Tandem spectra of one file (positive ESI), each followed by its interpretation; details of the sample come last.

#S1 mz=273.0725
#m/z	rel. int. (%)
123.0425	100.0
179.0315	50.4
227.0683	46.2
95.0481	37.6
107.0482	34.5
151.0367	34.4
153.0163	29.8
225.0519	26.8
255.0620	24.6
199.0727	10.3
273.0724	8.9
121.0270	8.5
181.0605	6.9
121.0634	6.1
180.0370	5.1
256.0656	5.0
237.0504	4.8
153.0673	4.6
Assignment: [M+H]+ of C15H12O5; best candidate, uncertain: BIDD:ER0071, O=C1c2c(O)cc(O)cc2OCC1c1ccc(O)cc1. tR 4.7 min.
Assigned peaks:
95.0481 = C6H7O+
107.0482 = C7H7O+
121.0270 = C7H5O2+
121.0634 = C8H9O+
123.0425 = C7H7O2+
151.0367 = C8H7O3+
153.0163 = C7H5O4+
153.0673 = C12H9+
179.0315 = C9H7O4+
199.0727 = C13H11O2+
225.0519 = C14H9O3+
227.0683 = C14H11O3+
255.0620 = C15H11O4+
273.0724 = precursor
Ranked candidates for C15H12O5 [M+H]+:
BIDD:ER0071, O=C1c2c(O)cc(O)cc2OCC1c1ccc(O)cc1: 0.51
6-Hydroxydihydrodaidzein, O=C1c2cc(O)c(O)cc2OCC1c1ccc(O)cc1: 0.18
8-Hydroxydihydrodaidzein, O=C1c2ccc(O)c(O)c2OCC1c1ccc(O)cc1: 0.05
7,8-dihydroxy-3-(4-hydroxyphenyl)-3,4-dihydrochromen-2-one, O=C1Oc2c(ccc(O)c2O)CC1c1ccc(O)cc1: 0.04
not listed: 0.22

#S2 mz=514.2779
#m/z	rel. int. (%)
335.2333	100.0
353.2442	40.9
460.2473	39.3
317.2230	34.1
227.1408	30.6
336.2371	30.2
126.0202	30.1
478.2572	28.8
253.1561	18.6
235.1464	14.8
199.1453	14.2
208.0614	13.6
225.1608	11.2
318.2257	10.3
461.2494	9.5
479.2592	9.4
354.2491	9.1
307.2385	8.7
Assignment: [M+H]+ of C26H43NO7S, probably 7-oxo-taurodeoxycholate, CC(CCC(=O)NCCS(=O)(=O)O)C1CCC2C3C(=O)CC4CC(O)CCC4(C)C3CC(O)C12C. tR 4.6 min.
Assigned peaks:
126.0202 = C2H8NO3S+
199.1453 = C15H19+
225.1608 = C17H21+
227.1408 = C16H19O+
235.1464 = C18H19+
253.1561 = C18H21O+
307.2385 = C23H31+
317.2230 = C24H29+
335.2333 = C24H31O+
353.2442 = C24H33O2+
460.2473 = C26H38NO4S+
478.2572 = C26H40NO5S+
Ranked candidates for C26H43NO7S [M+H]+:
7-oxo-taurodeoxycholate, CC(CCC(=O)NCCS(=O)(=O)O)C1CCC2C3C(=O)CC4CC(O)CCC4(C)C3CC(O)C12C: 0.70
not listed: 0.30

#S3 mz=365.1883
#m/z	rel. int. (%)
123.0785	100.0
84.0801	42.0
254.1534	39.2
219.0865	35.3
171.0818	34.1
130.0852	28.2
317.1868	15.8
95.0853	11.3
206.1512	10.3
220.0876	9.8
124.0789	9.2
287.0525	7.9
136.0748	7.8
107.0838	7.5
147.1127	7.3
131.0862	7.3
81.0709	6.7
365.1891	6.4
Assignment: Likely formula C16H32N2O3S2 ([M+H]+, ion C16H33N2O3S2+). tR 4.3 min.
Assigned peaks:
81.0709 = C6H9+
84.0801 = C5H10N+
95.0853 = C7H11+
107.0838 = C8H11+
123.0785 = C8H11O+
130.0852 = C6H12NO2+
136.0748 = C8H10NO+
147.1127 = C6H15N2O2+
206.1512 = C13H20NO+
219.0865 = C10H19OS2+
254.1534 = C14H24NOS+
317.1868 = C15H29N2O3S+
365.1891 = precursor
Ranked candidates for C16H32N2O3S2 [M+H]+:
CSCCC(CCCCC(=O)NCCCCC(N)C(=O)O)SC (in silico): 0.18
not listed: 0.82

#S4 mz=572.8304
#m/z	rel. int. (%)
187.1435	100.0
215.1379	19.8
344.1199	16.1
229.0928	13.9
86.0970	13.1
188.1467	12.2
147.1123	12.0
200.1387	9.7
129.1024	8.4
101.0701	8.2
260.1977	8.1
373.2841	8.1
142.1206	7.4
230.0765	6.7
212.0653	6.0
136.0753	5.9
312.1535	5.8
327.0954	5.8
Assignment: Small ions: 101.0701 C4H9N2O+, 86.0970 C5H12N+. tR 3.9 min.

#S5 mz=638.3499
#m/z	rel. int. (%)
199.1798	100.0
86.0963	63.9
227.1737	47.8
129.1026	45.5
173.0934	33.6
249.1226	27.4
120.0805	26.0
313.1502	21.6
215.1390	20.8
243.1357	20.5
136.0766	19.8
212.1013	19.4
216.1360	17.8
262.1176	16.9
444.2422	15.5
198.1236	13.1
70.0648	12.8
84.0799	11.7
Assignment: Small ions: 86.0963 C5H12N+, 84.0799 C5H10N+, 70.0648 C4H8N+. Often a marker: 86.0963 (leucine or isoleucine immonium); isomers are possible. tR 3.9 min.

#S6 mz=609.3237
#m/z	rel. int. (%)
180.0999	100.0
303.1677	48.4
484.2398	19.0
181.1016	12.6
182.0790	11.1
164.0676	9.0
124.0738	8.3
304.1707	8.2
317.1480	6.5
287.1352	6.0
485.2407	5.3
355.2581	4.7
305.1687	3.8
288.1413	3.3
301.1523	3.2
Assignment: Likely formula C33H44N4O7 ([M+H]+, ion C33H45N4O7+). tR 5.0 min.
Assigned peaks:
484.2398 = C26H34N3O6+
Ranked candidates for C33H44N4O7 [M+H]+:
CCC1=C(C)C(Cc2[nH]c(Cc3[nH]c(CC4NC(=O)C(C)=C4CCO)c(C)c3CCC(=O)O)c(CCC(=O)O)c2C)NC1=O: 0.30
CC=C1C(=O)NC(Cc2[nH]c(Cc3[nH]c(=CC4NC(=O)C(C)C4CC)c(=CO)c3CCC(=O)O)c(CCC(=O)O)c2C)C1C: 0.04
CCC1C(=O)NC(Cc2[nH]c(Cc3[nH]c(C=C4NC(=O)C(C)C4CC)c(C)c3CCC(=O)O)c(CCC(=O)O)c2C)C1=CO: 0.04
not listed: 0.62

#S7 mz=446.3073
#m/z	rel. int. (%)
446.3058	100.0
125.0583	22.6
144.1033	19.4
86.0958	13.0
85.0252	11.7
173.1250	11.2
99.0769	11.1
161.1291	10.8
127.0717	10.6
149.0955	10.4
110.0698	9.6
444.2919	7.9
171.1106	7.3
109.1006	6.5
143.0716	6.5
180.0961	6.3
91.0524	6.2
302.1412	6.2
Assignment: Best ion formula, uncertain: C23H44NO7+. This scan alone may not settle the call. tR 4.2 min.

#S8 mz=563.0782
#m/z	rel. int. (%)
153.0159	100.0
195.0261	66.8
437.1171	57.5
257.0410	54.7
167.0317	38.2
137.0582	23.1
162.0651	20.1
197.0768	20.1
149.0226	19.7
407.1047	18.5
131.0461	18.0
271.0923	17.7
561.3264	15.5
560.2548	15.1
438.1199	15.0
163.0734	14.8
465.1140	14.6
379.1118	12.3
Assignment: Formula candidates: C24H23N2O10S2+ (score 0.08, explains 92%). tR 4.5 min.

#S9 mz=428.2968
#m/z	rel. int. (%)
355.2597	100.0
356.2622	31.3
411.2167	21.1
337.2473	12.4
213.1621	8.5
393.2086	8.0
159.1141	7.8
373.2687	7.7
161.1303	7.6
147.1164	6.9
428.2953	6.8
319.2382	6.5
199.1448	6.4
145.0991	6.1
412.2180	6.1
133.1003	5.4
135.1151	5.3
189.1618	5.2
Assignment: Best ion formula, uncertain: C23H42NO6+. This scan alone may not settle the call. Some main peaks are unassigned, so the spectrum may be mixed. tR 5.0 min.

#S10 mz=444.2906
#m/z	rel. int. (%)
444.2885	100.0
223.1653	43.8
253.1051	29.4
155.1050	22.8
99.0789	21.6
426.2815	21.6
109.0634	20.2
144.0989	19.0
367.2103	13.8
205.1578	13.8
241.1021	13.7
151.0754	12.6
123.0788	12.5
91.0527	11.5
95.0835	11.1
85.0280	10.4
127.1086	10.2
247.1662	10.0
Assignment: Best ion formula, uncertain: C23H42NO7+. tR 4.6 min.
Assigned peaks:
85.0280 = C4H5O2+
91.0527 = C7H7+
95.0835 = C7H11+
99.0789 = C6H11O+
109.0634 = C7H9O+
123.0788 = C8H11O+
151.0754 = C9H11O2+
155.1050 = C9H15O2+
205.1578 = C14H21O+
367.2103 = C20H31O6+
426.2815 = C23H40NO6+
444.2885 = precursor

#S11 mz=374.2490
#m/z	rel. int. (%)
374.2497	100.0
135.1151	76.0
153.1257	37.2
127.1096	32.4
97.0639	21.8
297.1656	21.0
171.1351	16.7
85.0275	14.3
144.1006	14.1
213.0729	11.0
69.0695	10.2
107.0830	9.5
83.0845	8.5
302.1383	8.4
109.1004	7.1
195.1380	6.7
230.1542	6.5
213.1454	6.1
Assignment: Likely formula C19H35NO6 ([M+H]+, ion C19H36NO6+). tR 4.3 min.
Assigned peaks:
69.0695 = C5H9+
83.0845 = C6H11+
85.0275 = C4H5O2+
97.0639 = C6H9O+
109.1004 = C8H13+
127.1096 = C8H15O+
135.1151 = C10H15+
144.1006 = C7H14NO2+
153.1257 = C10H17O+
195.1380 = C12H19O2+
213.1454 = C12H21O3+
297.1656 = C16H25O5+
374.2497 = precursor
Ranked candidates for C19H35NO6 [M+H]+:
CCCCCC(O)C1CCC(CC(=O)OC(CC(=O)[O-])C[N+](C)(C)C)O1 (in silico): 0.12
not listed: 0.88

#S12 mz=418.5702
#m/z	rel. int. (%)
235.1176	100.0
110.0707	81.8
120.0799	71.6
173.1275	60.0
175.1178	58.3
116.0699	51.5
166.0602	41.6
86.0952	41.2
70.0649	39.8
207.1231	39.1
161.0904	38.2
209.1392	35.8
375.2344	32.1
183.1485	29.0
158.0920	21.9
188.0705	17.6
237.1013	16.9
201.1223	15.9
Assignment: Small ions: 116.0699 C5H10NO2+, 86.0952 C5H12N+, 70.0649 C4H8N+. Often a marker: 86.0952 (leucine or isoleucine immonium), 70.0649 (proline immonium); isomers are possible. tR 4.0 min.

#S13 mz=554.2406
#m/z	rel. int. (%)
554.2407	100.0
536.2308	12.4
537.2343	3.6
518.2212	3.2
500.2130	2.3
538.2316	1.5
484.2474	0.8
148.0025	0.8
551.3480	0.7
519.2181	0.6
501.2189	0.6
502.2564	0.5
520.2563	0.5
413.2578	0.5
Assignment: Formula candidates: C27H40NO9S+ (score 0.22, explains 78%). Mass differences fit H2O to 536.2308, 2 H2O to 518.2212, 3 H2O to 500.2130. tR 4.9 min.

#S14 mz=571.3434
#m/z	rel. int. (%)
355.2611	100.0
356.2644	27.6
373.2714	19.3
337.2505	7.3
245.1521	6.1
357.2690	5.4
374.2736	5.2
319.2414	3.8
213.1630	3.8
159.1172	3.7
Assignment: Composition C30H51O10+; not identified further. Some main peaks are unassigned, so the spectrum may be mixed. tR 5.2 min.

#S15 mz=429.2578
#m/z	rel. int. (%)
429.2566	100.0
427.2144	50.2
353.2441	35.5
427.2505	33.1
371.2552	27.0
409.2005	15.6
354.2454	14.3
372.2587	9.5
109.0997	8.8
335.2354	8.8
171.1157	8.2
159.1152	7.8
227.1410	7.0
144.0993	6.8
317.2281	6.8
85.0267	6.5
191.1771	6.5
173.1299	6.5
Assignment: Best ion formula, uncertain: C24H38NaO5+. tR 5.1 min.
Assigned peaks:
317.2281 = C17H33O5+
429.2566 = precursor

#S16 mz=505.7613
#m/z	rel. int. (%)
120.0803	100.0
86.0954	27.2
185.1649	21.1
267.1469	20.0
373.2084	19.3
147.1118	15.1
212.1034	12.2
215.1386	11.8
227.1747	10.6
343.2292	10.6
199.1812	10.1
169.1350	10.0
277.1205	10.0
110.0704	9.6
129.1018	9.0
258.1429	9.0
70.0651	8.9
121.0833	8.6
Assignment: Small ions: 86.0954 C5H12N+, 70.0651 C4H8N+. Often a marker: 86.0954 (leucine or isoleucine immonium); isomers are possible. tR 3.9 min.

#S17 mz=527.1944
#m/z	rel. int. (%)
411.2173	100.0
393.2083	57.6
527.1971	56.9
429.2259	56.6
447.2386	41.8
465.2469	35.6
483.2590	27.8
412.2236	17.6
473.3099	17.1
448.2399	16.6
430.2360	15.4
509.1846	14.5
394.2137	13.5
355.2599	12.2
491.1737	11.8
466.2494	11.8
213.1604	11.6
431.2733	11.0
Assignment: Formula candidates: C25H37O8P2+ (score 0.56, explains 73%). The first would be C25H36O8P2 as [M+H]+. Under C25H37O8P2+: main product ions: 509.1846 C25H35O7P2+, 491.1737 C25H33O6P2+, 355.2599 C24H35O2+, 213.1604 C16H21+. Mass differences fit H2O to 509.1846, 2 H2O to 491.1737. tR 5.2 min.

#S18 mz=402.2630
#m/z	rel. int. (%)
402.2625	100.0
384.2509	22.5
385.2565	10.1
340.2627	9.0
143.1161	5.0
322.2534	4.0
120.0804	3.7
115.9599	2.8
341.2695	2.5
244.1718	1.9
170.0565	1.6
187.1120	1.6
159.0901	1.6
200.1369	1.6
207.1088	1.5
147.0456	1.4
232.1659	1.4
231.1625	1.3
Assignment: Likely formula C24H35NO4 ([M+H]+, ion C24H36NO4+). tR 4.0 min.
Assigned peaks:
120.0804 = C8H10N+
187.1120 = C13H15O+
322.2534 = C23H32N+
340.2627 = C23H34NO+
384.2509 = C24H34NO3+
402.2625 = precursor

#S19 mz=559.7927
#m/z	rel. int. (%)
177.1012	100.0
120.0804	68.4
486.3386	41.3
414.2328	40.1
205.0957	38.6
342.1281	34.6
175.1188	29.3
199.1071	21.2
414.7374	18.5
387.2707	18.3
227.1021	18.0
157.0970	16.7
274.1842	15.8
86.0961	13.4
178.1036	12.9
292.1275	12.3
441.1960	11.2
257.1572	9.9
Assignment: Small ions: 86.0961 C5H12N+. tR 4.0 min.

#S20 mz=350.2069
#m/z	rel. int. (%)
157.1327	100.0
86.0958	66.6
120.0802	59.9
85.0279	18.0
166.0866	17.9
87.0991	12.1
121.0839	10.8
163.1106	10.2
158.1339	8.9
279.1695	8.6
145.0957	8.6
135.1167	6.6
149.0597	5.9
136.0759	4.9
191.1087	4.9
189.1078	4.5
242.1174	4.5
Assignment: Tentatively Ile-Ala-Phe, CCC(C)C(N)C(=O)NC(C)C(=O)NC(Cc1ccccc1)C(=O)O or a related isomer (C18H27N3O4, [M+H]+). tR 3.9 min.
Assigned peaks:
85.0279 = C4H5O2+
86.0958 = C5H12N+
120.0802 = C8H10N+
135.1167 = C10H15+
136.0759 = C8H10NO+
145.0957 = C6H13N2O2+
149.0597 = C9H9O2+
157.1327 = C8H17N2O+
163.1106 = C11H15O+
166.0866 = C9H12NO2+
242.1174 = C15H16NO2+
279.1695 = C15H23N2O3+
Ranked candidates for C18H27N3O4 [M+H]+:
Ile-Ala-Phe, CCC(C)C(N)C(=O)NC(C)C(=O)NC(Cc1ccccc1)C(=O)O: 0.65
Leu-Ala-Phe, CC(C)CC(N)C(=O)NC(C)C(=O)NC(Cc1ccccc1)C(=O)O: 0.06
not listed: 0.29

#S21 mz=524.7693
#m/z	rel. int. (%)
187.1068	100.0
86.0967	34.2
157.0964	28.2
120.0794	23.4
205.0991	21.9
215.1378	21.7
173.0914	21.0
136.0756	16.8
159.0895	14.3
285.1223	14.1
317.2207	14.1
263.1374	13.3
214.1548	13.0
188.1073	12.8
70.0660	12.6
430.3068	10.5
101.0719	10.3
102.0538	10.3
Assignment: Small ions: 102.0538 C4H8NO2+, 101.0719 C4H9N2O+, 86.0967 C5H12N+, 70.0660 C4H8N+. Often a marker: 86.0967 (leucine or isoleucine immonium); isomers are possible. tR 3.9 min.

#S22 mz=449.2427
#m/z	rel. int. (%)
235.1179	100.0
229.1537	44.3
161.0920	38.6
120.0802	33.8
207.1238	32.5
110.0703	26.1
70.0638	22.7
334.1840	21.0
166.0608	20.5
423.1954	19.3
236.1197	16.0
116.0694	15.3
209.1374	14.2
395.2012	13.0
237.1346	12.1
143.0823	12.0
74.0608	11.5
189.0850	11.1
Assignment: Probably not a sample metabolite as such: magnesium adduct ion, MgC17H37N4O8+. tR 4.0 min.

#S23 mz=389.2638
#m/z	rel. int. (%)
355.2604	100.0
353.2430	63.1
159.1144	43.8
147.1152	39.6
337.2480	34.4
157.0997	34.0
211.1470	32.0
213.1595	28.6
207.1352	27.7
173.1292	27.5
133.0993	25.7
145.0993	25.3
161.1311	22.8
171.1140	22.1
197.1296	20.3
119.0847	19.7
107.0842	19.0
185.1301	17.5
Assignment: Composition C24H37O4+; not identified further. Likely class: Steroids and steroid derivatives. tR 4.7 min.
Assigned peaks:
107.0842 = C8H11+
119.0847 = C9H11+
133.0993 = C10H13+
145.0993 = C11H13+
147.1152 = C11H15+
157.0997 = C12H13+
159.1144 = C12H15+
161.1311 = C12H17+
185.1301 = C14H17+
197.1296 = C15H17+
207.1352 = C13H19O2+
211.1470 = C16H19+
353.2430 = C24H33O2+

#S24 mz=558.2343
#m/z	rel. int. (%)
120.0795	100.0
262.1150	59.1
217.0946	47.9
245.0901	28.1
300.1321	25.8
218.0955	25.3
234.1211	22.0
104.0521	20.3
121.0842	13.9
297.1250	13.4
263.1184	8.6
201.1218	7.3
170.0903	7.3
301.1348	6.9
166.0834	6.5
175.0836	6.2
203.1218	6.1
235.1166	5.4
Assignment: [M+H]+ of C27H35N5O6S; probably CSCCC(NC(=O)C(CC(N)=O)NC(=O)C(N)Cc1ccccc1)C(=O)NC(Cc1ccccc1)C(=O)O or a near isomer. Likely class: Polypeptides. tR 4.2 min.
Assigned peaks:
104.0521 = C4H10NS+
120.0795 = C8H10N+
170.0903 = C7H12N3O2+
201.1218 = C9H17N2O3+
203.1218 = C9H19N2OS+
Ranked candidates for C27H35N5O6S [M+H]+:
CSCCC(NC(=O)C(CC(N)=O)NC(=O)C(N)Cc1ccccc1)C(=O)NC(Cc1ccccc1)C(=O)O: 0.73
not listed: 0.27

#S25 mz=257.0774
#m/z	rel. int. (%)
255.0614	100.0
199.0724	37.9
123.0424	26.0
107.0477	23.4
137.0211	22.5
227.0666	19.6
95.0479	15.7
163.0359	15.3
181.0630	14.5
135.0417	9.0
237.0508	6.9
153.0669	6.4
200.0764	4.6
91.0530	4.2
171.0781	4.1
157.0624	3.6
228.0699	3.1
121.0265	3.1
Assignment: [M+H]+ of C15H12O4, probably Dihydrodaidzein, O=C1c2ccc(O)cc2OCC1c1ccc(O)cc1. Likely class: Isoflavonoids. tR 4.4 min.
Assigned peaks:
91.0530 = C7H7+ benzyl/tropylium
95.0479 = C6H7O+ (*c1ccc(O)cc1)
107.0477 = C7H7O+
123.0424 = C7H7O2+
135.0417 = C8H7O2+
137.0211 = C7H5O3+
171.0781 = C12H11O+
181.0630 = C13H9O+
199.0724 = C13H11O2+
227.0666 = C14H11O3+
Ranked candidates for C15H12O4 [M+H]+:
Dihydrodaidzein, O=C1c2ccc(O)cc2OCC1c1ccc(O)cc1: 0.78
isoliquiritigenin, O=C(C=Cc1ccc(O)cc1)c1ccc(O)cc1O: 0.04
5-hydroxy-3-(4-hydroxyphenyl)-2,3-dihydrochromen-4-one, O=C1c2c(O)cccc2OCC1c1ccc(O)cc1: 0.03
not listed: 0.15

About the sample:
Sample origin: Acinonyx jubatus
Instrument: maXis
Method: C18 positive ESI maXis
Health: unhealthy
Treatment: original diet (Special Beef)
Material: feces
Study: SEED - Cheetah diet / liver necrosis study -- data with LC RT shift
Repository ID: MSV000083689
